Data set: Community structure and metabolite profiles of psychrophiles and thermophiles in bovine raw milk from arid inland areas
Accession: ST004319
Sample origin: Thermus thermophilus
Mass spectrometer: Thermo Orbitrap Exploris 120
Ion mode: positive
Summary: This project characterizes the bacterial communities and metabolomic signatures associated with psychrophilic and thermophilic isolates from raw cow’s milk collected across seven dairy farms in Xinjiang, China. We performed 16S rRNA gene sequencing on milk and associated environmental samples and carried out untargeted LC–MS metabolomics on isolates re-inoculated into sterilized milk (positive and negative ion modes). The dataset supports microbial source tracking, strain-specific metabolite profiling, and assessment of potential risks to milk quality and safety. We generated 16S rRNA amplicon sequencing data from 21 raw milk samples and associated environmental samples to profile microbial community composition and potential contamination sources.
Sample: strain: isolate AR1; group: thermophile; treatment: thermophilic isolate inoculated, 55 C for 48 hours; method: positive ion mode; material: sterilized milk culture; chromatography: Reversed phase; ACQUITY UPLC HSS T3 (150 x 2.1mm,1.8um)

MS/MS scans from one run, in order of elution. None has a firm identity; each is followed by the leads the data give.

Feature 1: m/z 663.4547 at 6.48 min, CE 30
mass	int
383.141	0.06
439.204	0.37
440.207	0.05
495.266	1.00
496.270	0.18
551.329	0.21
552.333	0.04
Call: [M+H]+ of C42H63O4P, probably Tris(2,4-di-tert-butylphenyl)phosphate, CC(C)(C)c1ccc(OP(=O)(Oc2ccc(C(C)(C)C)cc2C(C)(C)C)Oc2ccc(C(C)(C)C)cc2C(C)(C)C)c(C(C)(C)C)c1. (p = 0.83).
Peak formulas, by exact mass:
383.141 C22H24O4P+
439.204 C26H32O4P+
495.266 C30H40O4P+
551.329 C34H48O4P+
Chance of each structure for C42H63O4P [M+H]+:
Tris(2,4-di-tert-butylphenyl)phosphate, CC(C)(C)c1ccc(OP(=O)(Oc2ccc(C(C)(C)C)cc2C(C)(C)C)Oc2ccc(C(C)(C)C)cc2C(C)(C)C)c(C(C)(C)C)c1: 0.83
something else: 0.17

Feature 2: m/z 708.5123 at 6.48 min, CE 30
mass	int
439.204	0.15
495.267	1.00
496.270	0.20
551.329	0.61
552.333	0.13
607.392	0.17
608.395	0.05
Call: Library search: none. Formula candidates: C44H71NO4P+, score 0.29.

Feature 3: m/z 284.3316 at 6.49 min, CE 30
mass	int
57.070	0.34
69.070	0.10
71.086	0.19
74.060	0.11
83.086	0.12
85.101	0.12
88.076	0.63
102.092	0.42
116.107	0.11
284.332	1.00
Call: Best ion formula, uncertain: C19H42N+. The spectrum may be mixed.

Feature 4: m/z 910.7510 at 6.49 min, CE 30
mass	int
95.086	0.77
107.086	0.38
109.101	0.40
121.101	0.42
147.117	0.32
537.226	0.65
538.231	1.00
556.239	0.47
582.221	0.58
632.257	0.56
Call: The ion is C57H100NO7+. (p = 0.93).
Peak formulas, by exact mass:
95.086 C7H11+
107.086 C8H11+
109.101 C8H13+
121.101 C9H13+
147.117 C11H15+

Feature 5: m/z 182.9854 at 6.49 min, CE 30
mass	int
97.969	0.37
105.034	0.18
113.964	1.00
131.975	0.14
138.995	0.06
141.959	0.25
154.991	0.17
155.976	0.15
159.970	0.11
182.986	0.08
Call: Reads as inorganic or metal-containing ion. (p = 0.80)

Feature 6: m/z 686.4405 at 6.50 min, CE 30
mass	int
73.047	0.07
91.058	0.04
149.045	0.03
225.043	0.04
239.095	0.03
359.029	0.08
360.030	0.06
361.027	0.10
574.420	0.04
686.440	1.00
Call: Reads as siloxane background ion. (p = 0.95) The spectrum may be mixed.

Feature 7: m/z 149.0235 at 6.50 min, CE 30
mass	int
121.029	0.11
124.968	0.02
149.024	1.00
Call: The ion is C8H5O3+. This scan alone may not settle the call. (p = 0.96).
Peak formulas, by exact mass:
121.029 C7H5O2+
149.024 C8H5O3+ precursor

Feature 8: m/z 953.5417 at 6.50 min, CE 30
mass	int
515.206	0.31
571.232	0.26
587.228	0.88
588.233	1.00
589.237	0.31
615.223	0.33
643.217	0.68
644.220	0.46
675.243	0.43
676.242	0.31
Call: Best ion formula, uncertain: C56H74N4NaO8+. Another ion of the same compound would help confirm this. (p = 0.59).
Peak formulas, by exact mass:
588.233 C30H35N3NaO8+
643.217 C35H32N4NaO7+
675.243 C36H36N4NaO8+

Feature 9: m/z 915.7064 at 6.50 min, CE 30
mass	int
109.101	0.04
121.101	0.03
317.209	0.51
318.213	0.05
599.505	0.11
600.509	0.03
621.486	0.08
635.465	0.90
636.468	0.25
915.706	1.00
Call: Best ion formula, uncertain: C57H96NaO7+. (p = 0.68).
Peak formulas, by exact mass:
109.101 C8H13+
317.209 C18H30NaO3+
599.505 C39H67O4+
635.465 C39H64NaO5+
915.706 C57H96NaO7+ precursor

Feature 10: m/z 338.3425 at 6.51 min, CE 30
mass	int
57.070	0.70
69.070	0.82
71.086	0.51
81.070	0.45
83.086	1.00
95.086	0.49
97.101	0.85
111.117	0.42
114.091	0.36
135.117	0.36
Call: Likely formula C22H43NO ([M+H]+, ion C22H44NO+). Class: Fatty Acyls. (p = 0.94).
Peak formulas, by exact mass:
57.070 C4H9+
69.070 C5H9+
71.086 C5H11+
81.070 C6H9+
83.086 C6H11+
95.086 C7H11+
97.101 C7H13+
111.117 C8H15+
114.091 C6H12NO+
135.117 C10H15+

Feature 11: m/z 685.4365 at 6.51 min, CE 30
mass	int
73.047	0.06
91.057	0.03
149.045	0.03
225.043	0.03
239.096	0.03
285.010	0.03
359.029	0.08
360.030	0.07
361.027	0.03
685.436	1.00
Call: Reads as siloxane background ion. (p = 0.95) The spectrum may be mixed.

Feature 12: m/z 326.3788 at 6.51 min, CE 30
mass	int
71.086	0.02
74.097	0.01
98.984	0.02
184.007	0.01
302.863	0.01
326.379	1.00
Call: The ion is C22H48N+.

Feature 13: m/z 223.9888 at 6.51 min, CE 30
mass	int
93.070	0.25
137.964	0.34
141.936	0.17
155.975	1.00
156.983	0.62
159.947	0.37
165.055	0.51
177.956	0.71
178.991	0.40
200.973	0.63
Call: Reads as inorganic or metal-containing ion. (p = 0.80)

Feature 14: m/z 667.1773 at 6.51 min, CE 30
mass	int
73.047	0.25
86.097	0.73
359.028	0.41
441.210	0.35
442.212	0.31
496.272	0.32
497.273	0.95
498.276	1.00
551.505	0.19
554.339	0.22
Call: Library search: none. No formula scored well. Fragments with one fitting formula: 86.097 C5H12N+.

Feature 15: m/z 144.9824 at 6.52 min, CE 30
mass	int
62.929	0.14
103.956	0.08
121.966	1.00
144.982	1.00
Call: Reads as inorganic or metal-containing ion. (p = 0.80)

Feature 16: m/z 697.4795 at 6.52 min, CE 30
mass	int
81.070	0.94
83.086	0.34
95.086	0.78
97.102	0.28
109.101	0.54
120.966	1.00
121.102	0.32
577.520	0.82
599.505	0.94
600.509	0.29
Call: The ion is C39H70O8P+. This scan alone may not settle the call. (p = 0.93).
Peak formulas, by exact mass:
81.070 C6H9+
83.086 C6H11+
95.086 C7H11+
97.102 C7H13+
109.101 C8H13+
121.102 C9H13+
577.520 C37H69O4+
599.505 C39H67O4+

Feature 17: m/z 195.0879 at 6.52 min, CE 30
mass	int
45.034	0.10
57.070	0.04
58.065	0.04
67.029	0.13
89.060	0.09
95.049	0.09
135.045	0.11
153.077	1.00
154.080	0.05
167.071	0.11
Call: Best ion formula, uncertain: C8H11N4O2+. (p = 0.87).
Peak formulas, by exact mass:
45.034 C2H5O+
67.029 C3H3N2+
95.049 C6H7O+
153.077 C6H9N4O+

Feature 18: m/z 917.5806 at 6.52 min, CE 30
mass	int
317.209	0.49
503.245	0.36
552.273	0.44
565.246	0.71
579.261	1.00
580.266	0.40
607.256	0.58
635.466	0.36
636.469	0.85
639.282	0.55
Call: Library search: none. No formula scored well.

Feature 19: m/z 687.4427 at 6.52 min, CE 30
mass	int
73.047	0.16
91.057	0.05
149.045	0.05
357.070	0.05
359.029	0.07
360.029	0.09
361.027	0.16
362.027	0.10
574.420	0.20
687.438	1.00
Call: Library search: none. No formula scored well. The spectrum may be mixed.

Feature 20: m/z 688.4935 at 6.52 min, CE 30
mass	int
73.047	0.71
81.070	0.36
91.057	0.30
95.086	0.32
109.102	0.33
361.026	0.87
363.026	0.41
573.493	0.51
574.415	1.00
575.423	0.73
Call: Best ion formula, uncertain: C37H71NO8P+. This scan alone may not settle the call. The spectrum may be mixed.

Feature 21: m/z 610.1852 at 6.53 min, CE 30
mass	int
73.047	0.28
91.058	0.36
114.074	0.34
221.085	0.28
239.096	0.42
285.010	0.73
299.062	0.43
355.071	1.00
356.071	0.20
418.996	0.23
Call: Reads as siloxane background ion. (p = 0.95)

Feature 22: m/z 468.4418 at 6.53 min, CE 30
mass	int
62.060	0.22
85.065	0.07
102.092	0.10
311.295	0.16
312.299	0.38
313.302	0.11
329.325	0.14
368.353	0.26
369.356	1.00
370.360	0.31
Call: Best ion formula, uncertain: C29H58NO3+. Much of the strong signal is not assigned to this ion.

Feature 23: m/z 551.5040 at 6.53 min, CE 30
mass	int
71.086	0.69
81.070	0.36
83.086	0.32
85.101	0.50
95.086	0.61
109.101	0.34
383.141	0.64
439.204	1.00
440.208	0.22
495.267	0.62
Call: The ion is C35H67O4+. Class: Glycerolipids. (p = 0.98).
Peak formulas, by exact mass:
71.086 C5H11+
81.070 C6H9+
83.086 C6H11+
85.101 C6H13+
95.086 C7H11+
109.101 C8H13+

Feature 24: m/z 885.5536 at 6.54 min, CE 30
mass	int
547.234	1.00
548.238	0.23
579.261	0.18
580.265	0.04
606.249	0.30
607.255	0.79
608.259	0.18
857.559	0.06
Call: [M+H]+ of C55H72N4O6; a weak lead is Pheophytin-b, C=Cc1c(C)c2cc3nc(c4c5[nH]c(cc6nc(cc1[nH]2)C(C=O)=C6CC)c(C)c5C(=O)C4C(=O)OC)C(CCC(=O)OCC=C(C)CCCC(C)CCCC(C)CCCC(C)C)C3C or something close to it. (p = 0.65).
Peak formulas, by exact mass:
547.234 C33H31N4O4+
579.261 C34H35N4O5+
606.249 C35H34N4O6+•
607.255 C35H35N4O6+
857.559 C54H73N4O5+
Chance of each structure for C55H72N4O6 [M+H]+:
Pheophytin-b, C=Cc1c(C)c2cc3nc(c4c5[nH]c(cc6nc(cc1[nH]2)C(C=O)=C6CC)c(C)c5C(=O)C4C(=O)OC)C(CCC(=O)OCC=C(C)CCCC(C)CCCC(C)CCCC(C)C)C3C: 0.65
something else: 0.35

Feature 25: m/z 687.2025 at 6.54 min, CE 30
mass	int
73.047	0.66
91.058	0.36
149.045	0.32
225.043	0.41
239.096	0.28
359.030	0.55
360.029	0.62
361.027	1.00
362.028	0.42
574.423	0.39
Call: Reads as siloxane background ion. (p = 0.95) The spectrum may be mixed.

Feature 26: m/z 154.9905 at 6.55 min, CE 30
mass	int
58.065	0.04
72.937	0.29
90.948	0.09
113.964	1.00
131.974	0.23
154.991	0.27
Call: Reads as inorganic or metal-containing ion. (p = 0.80)

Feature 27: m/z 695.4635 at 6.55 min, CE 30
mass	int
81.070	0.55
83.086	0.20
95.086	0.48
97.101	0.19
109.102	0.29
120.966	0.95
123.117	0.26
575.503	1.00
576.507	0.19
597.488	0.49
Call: Likely formula C37H69O8P ([M+Na]+, ion C37H69NaO8P+). Class: Glycerophospholipids. (p = 0.95).
Peak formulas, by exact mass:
81.070 C6H9+
83.086 C6H11+
95.086 C7H11+
97.101 C7H13+
109.102 C8H13+
123.117 C9H15+
575.503 C35H68NaO4+
597.488 C37H66NaO4+

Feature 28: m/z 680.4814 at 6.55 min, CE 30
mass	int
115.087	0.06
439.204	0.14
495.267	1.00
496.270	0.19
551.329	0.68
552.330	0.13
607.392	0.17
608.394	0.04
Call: [M+NH4]+ of C42H63O4P; a weak lead is Tris(2,4-di-tert-butylphenyl)phosphate, CC(C)(C)c1ccc(OP(=O)(Oc2ccc(C(C)(C)C)cc2C(C)(C)C)Oc2ccc(C(C)(C)C)cc2C(C)(C)C)c(C(C)(C)C)c1 or something close to it. (p = 0.65).
Peak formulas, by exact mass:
439.204 C26H32O4P+
495.267 C30H40O4P+
551.329 C34H48O4P+
607.392 C38H56O4P+
Chance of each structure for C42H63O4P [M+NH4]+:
Tris(2,4-di-tert-butylphenyl)phosphate, CC(C)(C)c1ccc(OP(=O)(Oc2ccc(C(C)(C)C)cc2C(C)(C)C)Oc2ccc(C(C)(C)C)cc2C(C)(C)C)c(C(C)(C)C)c1: 0.43
tris(3,5-ditert-butylphenyl) phosphate, CC(C)(C)c1cc(OP(=O)(Oc2cc(C(C)(C)C)cc(C(C)(C)C)c2)Oc2cc(C(C)(C)C)cc(C(C)(C)C)c2)cc(C(C)(C)C)c1: 0.05
something else: 0.52

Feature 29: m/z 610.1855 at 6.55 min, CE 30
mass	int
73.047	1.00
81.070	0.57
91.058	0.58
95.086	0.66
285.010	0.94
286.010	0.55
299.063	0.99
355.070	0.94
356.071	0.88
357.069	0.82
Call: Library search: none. No formula scored well. Fragments with one fitting formula: 95.086 C7H11+, 81.070 C6H9+.

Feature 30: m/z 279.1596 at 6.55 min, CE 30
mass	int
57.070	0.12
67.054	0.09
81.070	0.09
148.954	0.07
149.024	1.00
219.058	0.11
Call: [M+H]+ of C16H22O4; probably Dibutyl phthalate, CCCCOC(=O)c1ccccc1C(=O)OCCCC or a near isomer. (p = 0.80).
Peak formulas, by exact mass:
57.070 C4H9+
67.054 C5H7+
81.070 C6H9+
149.024 C8H5O3+
Chance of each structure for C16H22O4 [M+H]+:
Dibutyl phthalate, CCCCOC(=O)c1ccccc1C(=O)OCCCC: 0.80
Diisobutyl phthalate, CC(C)COC(=O)c1ccccc1C(=O)OCC(C)C: 0.06
something else: 0.14
